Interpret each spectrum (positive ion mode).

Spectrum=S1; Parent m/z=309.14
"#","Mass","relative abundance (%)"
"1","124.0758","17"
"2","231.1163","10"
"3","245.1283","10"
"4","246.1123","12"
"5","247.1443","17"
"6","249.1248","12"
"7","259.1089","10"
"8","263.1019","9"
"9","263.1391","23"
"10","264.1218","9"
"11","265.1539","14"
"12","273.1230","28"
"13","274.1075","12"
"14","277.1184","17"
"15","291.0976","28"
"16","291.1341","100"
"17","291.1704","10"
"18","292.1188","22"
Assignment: Reads as metal adduct ion. RT = 2.7 min

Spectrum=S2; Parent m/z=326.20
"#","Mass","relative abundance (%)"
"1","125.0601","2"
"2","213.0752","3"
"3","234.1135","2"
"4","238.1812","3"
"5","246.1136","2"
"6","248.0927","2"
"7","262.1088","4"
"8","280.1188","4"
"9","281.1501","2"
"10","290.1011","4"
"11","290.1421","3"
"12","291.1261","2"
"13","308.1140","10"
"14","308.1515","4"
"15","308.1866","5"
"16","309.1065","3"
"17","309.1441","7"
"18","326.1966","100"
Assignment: Reads as calcium adduct ion (CaC16H32NO3+). RT = 2.7 min

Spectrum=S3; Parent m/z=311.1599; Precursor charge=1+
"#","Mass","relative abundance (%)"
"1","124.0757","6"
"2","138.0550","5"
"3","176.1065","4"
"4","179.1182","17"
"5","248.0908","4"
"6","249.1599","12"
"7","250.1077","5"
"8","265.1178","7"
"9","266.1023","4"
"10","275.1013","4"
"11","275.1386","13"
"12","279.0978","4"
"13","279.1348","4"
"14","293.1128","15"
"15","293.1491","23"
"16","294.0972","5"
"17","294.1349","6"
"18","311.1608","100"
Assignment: Fragments with one fitting formula: 138.0550 C7H8NO2+, 124.0757 C7H10NO+. No formula scored well. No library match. RT = 2.7 min

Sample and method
Source given for the study: environmental samples
Mass spectrometer: Q Exactive
Study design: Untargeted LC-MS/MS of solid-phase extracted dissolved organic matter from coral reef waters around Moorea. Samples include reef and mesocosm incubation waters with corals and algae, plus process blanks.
Setting: coral reef, Moorea
Extract: solid-phase extraction (PPL)
Material: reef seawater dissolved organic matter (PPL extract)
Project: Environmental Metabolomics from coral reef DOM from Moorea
